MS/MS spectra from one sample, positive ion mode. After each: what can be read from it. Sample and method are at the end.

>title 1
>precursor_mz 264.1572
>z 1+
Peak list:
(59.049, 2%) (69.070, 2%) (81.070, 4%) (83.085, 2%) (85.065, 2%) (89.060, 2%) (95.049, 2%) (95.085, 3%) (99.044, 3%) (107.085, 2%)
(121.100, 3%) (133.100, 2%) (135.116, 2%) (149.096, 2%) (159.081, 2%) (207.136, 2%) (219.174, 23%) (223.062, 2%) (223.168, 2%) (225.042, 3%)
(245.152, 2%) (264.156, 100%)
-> Small ions: 149.096 C10H13O+, 99.044 C5H7O2+, 95.085 C7H11+, 95.049 C6H7O+, 89.060 C4H9O2+, 85.065 C5H9O+, 83.085 C6H11+, 81.070 C6H9+, 69.070 C5H9+, 59.049 C3H7O+. Retention 571 s.

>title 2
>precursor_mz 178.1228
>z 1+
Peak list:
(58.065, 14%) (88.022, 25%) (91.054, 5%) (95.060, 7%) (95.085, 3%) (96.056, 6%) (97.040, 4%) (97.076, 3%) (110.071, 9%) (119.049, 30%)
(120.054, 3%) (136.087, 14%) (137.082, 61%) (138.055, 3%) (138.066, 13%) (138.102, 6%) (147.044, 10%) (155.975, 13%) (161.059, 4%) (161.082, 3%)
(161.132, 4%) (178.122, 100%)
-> Ion formula probably C11H16NO+. Retention 569 s.

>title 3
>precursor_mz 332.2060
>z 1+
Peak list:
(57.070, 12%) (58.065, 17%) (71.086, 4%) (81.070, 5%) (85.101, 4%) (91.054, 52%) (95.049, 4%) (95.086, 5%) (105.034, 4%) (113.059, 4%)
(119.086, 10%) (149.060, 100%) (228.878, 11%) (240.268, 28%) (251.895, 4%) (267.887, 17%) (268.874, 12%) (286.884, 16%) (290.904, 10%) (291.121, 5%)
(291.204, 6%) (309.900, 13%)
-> Small ions: 119.086 C9H11+, 91.054 C7H7+, 81.070 C6H9+, 58.065 C3H8N+, 57.070 C4H9+. Tentative formulas, best first: C16H30NO6+, score 0.20. Retention 559 s.

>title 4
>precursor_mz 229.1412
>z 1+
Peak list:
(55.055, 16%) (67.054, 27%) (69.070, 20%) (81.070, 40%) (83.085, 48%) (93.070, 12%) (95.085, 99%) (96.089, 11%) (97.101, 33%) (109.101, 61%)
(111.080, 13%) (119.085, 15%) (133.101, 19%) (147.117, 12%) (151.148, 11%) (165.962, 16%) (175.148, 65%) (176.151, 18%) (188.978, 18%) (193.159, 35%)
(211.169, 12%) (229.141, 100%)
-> Unknown. Retention 558 s.

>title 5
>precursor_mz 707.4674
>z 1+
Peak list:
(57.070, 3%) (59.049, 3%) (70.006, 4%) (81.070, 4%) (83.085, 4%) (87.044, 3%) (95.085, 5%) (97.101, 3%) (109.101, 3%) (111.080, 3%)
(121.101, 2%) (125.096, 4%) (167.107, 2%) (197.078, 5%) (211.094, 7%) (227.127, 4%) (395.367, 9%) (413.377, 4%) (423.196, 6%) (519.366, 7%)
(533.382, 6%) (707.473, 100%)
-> Ion formula probably C38H68NaO10+. Retention 562 s.
Fragment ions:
- 707.473 C38H68NaO10+ precursor
- 519.366 C29H52NaO6+
- 413.377 C29H49O+
- 395.367 C29H47+
- 227.127 C12H19O4+
- 211.094 C9H16NaO4+
- 197.078 C8H14NaO4+
- 167.107 C10H15O2+
- 111.080 C7H11O+
- 109.101 C8H13+
- 97.101 C7H13+
- 95.085 C7H11+
- 87.044 C4H7O2+
- 83.085 C6H11+
- 81.070 C6H9+
- 59.049 C3H7O+
- 57.070 C4H9+

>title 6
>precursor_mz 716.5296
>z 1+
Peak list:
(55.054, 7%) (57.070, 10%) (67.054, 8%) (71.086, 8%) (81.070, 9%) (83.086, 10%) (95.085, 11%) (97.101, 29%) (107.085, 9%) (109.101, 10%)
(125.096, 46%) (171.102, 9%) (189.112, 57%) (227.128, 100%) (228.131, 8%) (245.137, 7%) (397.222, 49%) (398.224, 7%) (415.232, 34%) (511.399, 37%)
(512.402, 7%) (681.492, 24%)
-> Ion formula probably C39H74NO10+. Retention 568 s.
Fragment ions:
- 681.492 C39H69O9+
- 511.399 C30H55O6+
- 415.232 C21H35O8+
- 227.128 C12H19O4+
- 189.112 C9H17O4+
- 171.102 C9H15O3+
- 109.101 C8H13+
- 107.085 C8H11+
- 97.101 C7H13+
- 95.085 C7H11+
- 83.086 C6H11+
- 81.070 C6H9+
- 71.086 C5H11+
- 67.054 C5H7+
- 57.070 C4H9+
- 55.054 C4H7+

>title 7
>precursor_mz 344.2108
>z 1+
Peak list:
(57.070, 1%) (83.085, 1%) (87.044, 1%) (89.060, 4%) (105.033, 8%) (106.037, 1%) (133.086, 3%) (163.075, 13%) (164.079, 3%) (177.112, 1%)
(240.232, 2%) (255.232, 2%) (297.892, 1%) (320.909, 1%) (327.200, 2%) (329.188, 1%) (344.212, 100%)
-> Small ions: 133.086 C6H13O3+, 89.060 C4H9O2+, 57.070 C4H9+. Retention 570 s.

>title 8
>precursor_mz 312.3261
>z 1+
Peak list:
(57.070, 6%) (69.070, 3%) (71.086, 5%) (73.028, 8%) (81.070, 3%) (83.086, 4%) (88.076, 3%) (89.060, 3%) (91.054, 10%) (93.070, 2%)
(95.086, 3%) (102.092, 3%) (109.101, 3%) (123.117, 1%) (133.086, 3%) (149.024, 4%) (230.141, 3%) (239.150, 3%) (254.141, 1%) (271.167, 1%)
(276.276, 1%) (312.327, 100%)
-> The ion is C20H42NO+. May be an in-source fragment. Retention 561 s.

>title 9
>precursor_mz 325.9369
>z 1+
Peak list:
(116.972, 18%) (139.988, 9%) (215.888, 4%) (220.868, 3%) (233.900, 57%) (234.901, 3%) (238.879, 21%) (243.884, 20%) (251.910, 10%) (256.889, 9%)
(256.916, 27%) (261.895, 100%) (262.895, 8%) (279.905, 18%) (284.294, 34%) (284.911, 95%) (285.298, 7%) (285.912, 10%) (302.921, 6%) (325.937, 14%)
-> Likely inorganic or metal-containing ion. (p = 0.80). Retention 570 s.

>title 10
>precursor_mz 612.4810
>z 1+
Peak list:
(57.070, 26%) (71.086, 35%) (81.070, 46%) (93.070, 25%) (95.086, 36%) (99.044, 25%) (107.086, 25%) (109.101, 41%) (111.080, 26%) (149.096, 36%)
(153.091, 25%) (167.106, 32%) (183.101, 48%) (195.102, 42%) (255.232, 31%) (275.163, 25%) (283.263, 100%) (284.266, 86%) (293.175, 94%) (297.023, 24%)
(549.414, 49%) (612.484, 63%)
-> C35H66NO7+; most likely C35H62O7 as [M+NH4]+. No structure assigned. (p = 0.76). Retention 562 s.
Fragment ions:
- 612.484 C35H66NO7+ precursor
- 549.414 C33H57O6+
- 293.175 C17H25O4+
- 283.263 C18H35O2+
- 275.163 C17H23O3+
- 255.232 C16H31O2+
- 195.102 C11H15O3+
- 183.101 C10H15O3+
- 167.106 C10H15O2+
- 153.091 C9H13O2+
- 149.096 C10H13O+
- 111.080 C7H11O+
- 109.101 C8H13+
- 107.086 C8H11+
- 99.044 C5H7O2+
- 95.086 C7H11+
- 93.070 C7H9+
- 81.070 C6H9+
- 71.086 C5H11+
- 57.070 C4H9+

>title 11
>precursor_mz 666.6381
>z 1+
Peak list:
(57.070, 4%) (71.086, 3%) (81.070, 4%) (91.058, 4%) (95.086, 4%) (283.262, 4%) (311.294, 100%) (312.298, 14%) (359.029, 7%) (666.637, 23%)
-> Ion formula probably C42H84NO4+. (p = 0.64). Retention 571 s.
Fragment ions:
- 666.637 C42H84NO4+ precursor
- 311.294 C20H39O2+
- 95.086 C7H11+
- 57.070 C4H9+
Candidates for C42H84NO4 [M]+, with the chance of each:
- dimethylbis[2-(octadecanoyloxy)ethyl]azanium, CCCCCCCCCCCCCCCCCC(=O)OCC[N+](C)(C)CCOC(=O)CCCCCCCCCCCCCCCCC 0.30
- not listed 0.70

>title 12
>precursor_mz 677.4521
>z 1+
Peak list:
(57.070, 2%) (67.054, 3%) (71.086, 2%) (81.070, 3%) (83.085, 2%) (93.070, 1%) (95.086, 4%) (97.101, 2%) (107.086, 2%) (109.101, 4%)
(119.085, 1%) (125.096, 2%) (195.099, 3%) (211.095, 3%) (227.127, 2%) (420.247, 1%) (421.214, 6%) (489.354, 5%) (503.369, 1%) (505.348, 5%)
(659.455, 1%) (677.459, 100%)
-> Small ions: 119.085 C9H11+, 109.101 C8H13+, 107.086 C8H11+, 97.101 C7H13+, 95.086 C7H11+, 93.070 C7H9+, 83.085 C6H11+, 81.070 C6H9+, 71.086 C5H11+, 67.054 C5H7+, 57.070 C4H9+. Retention 564 s.

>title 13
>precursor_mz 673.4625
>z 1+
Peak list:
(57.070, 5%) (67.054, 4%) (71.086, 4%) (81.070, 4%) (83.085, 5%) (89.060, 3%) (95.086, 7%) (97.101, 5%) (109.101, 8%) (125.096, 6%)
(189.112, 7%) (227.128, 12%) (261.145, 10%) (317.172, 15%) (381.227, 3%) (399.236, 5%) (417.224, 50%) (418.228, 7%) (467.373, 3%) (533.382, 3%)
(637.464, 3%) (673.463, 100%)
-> Tentative formulas, best first: C35H65N2O10+, score 0.86. The first would be C35H64N2O10 as [M+H]+. If C35H65N2O10+: peaks explained: 533.382 C32H53O6+, 467.373 C28H51O5+, 417.224 C19H33N2O8+, 381.227 C21H33O6+, 317.172 C14H25N2O6+, 261.145 C11H21N2O5+, 227.128 C12H19O4+, 189.112 C9H17O4+, 109.101 C8H13+, 97.101 C7H13+, 95.086 C7H11+, 83.085 C6H11+, 81.070 C6H9+, 71.086 C5H11+, 67.054 C5H7+, 57.070 C4H9+. Retention 573 s.

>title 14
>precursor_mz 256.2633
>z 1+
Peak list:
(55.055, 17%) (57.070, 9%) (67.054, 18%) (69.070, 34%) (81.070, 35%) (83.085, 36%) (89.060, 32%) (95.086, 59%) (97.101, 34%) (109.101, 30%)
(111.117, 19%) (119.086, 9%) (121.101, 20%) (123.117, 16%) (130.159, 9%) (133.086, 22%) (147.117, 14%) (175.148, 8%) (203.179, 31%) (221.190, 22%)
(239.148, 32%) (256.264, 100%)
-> C16H34NO+; most likely C16H33NO as [M+H]+. No structure assigned. (p = 0.73). Retention 566 s.
Fragment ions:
- 256.264 C16H34NO+ precursor
- 130.159 C8H20N+
- 123.117 C9H15+
- 111.117 C8H15+
- 109.101 C8H13+
- 97.101 C7H13+
- 95.086 C7H11+
- 83.085 C6H11+
- 81.070 C6H9+
- 69.070 C5H9+
- 67.054 C5H7+
- 57.070 C4H9+
- 55.055 C4H7+
Candidates, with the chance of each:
- Palmitamide, CCCCCCCCCCCCCCCC(N)=O as [M+H]+ 0.30
- hexadec-9-en-2-one, CCCCCCC=CCCCCCCC(C)=O as [M+NH4]+ 0.03
- not listed 0.67

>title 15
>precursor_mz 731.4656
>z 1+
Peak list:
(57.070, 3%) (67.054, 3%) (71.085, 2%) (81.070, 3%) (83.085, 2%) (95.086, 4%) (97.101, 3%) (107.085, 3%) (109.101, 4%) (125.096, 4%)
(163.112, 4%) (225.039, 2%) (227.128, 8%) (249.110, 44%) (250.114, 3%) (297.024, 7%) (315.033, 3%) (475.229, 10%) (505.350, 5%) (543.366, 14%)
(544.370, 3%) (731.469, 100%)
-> Small ions: 163.112 C11H15O+, 109.101 C8H13+, 107.085 C8H11+, 97.101 C7H13+, 95.086 C7H11+, 83.085 C6H11+, 81.070 C6H9+, 71.085 C5H11+, 67.054 C5H7+, 57.070 C4H9+. Retention 559 s.

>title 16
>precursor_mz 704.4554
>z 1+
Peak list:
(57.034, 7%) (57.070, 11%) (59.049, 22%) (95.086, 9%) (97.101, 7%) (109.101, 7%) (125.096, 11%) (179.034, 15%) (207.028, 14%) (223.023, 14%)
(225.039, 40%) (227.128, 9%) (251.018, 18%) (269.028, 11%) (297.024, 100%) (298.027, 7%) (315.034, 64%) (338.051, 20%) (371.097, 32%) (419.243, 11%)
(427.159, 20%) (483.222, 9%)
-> Small ions: 109.101 C8H13+, 97.101 C7H13+, 95.086 C7H11+, 59.049 C3H7O+, 57.070 C4H9+, 57.034 C3H5O+. Retention 558 s.

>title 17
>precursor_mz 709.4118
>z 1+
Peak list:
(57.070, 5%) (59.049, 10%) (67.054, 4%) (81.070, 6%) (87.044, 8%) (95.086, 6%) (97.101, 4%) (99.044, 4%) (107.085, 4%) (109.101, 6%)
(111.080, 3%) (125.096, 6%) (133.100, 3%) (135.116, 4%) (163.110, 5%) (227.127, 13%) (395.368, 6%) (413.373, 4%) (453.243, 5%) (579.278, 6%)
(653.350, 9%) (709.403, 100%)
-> Losses from the precursor: C4H8 to 653.350. Small ions: 109.101 C8H13+, 99.044 C5H7O2+, 97.101 C7H13+, 95.086 C7H11+, 87.044 C4H7O2+, 81.070 C6H9+, 67.054 C5H7+, 59.049 C3H7O+, 57.070 C4H9+. Retention 560 s.

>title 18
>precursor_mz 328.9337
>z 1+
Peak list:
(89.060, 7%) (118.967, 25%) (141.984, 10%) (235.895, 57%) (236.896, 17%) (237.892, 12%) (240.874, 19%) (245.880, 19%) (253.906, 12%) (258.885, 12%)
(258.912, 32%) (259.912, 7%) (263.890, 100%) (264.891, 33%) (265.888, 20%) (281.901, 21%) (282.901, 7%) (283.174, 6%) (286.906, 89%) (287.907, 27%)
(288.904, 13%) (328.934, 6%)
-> Likely inorganic or metal-containing ion. (p = 0.80). Retention 561 s.

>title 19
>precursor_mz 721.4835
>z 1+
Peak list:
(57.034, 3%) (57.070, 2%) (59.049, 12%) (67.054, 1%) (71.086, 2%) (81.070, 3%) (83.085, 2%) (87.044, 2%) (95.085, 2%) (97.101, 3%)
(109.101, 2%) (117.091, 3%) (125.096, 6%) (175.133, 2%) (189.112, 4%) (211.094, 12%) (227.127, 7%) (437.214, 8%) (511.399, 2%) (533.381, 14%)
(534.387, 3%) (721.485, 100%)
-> Ion formula probably C39H70NaO10+. Retention 568 s.
Fragment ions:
- 721.485 C39H70NaO10+ precursor
- 533.381 C30H54NaO6+
- 511.399 C30H55O6+
- 437.214 C21H34NaO8+
- 227.127 C12H19O4+
- 211.094 C9H16NaO4+
- 189.112 C9H17O4+
- 175.133 C9H19O3+
- 117.091 C6H13O2+
- 109.101 C8H13+
- 97.101 C7H13+
- 95.085 C7H11+
- 87.044 C4H7O2+
- 83.085 C6H11+
- 81.070 C6H9+
- 71.086 C5H11+
- 67.054 C5H7+
- 59.049 C3H7O+
- 57.070 C4H9+
- 57.034 C3H5O+

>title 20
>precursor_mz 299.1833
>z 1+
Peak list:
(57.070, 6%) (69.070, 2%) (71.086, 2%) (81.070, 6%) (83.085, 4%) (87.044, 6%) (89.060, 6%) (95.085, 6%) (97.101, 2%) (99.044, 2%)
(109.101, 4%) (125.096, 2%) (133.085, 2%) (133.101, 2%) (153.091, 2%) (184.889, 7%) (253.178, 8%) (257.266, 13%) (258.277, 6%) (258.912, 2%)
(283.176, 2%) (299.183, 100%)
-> Losses from the precursor: CH2O2 to 253.178. Small ions: 153.091 C9H13O2+, 133.101 C10H13+, 133.085 C6H13O3+, 109.101 C8H13+, 99.044 C5H7O2+, 97.101 C7H13+, 95.085 C7H11+, 89.060 C4H9O2+, 87.044 C4H7O2+, 83.085 C6H11+, 81.070 C6H9+, 71.086 C5H11+, 69.070 C5H9+, 57.070 C4H9+. Retention 560 s.

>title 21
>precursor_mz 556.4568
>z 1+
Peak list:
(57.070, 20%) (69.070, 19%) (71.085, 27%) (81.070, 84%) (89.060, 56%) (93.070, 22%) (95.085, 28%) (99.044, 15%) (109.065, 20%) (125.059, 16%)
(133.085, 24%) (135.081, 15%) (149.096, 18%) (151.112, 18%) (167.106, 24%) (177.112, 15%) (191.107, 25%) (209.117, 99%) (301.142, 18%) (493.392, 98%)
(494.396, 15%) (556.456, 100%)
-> C32H62NO6+; most likely C32H58O6 as [M+NH4]+. No structure assigned. (p = 0.88). Retention 565 s.
Fragment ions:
- 556.456 C32H62NO6+ precursor
- 209.117 C12H17O3+
- 191.107 C12H15O2+
- 167.106 C10H15O2+
- 151.112 C10H15O+
- 149.096 C10H13O+
- 135.081 C9H11O+
- 109.065 C7H9O+
- 99.044 C5H7O2+
- 95.085 C7H11+
- 93.070 C7H9+
- 81.070 C6H9+
- 71.085 C5H11+
- 69.070 C5H9+
- 57.070 C4H9+

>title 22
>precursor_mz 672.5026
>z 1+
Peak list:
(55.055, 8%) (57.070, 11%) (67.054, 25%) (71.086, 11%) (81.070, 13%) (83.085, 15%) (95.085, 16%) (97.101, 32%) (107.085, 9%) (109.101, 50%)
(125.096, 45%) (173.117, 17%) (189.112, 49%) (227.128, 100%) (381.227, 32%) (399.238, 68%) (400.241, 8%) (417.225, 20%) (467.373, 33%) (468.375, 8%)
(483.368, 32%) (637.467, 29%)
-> Ion formula probably C37H70NO9+. Retention 568 s.
Fragment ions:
- 637.467 C37H65O8+
- 483.368 C28H51O6+
- 467.373 C28H51O5+
- 399.238 C21H35O7+
- 227.128 C12H19O4+
- 189.112 C9H17O4+
- 173.117 C9H17O3+
- 109.101 C8H13+
- 107.085 C8H11+
- 97.101 C7H13+
- 95.085 C7H11+
- 83.085 C6H11+
- 81.070 C6H9+
- 71.086 C5H11+
- 67.054 C5H7+
- 57.070 C4H9+
- 55.055 C4H7+

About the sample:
Source given for the study: built environment
Instrument: Q Exactive
Extract: 50% ethanol
Method: C18 positive ESI Q Exactive Plus
Dataset: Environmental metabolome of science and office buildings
Keywords: built environment
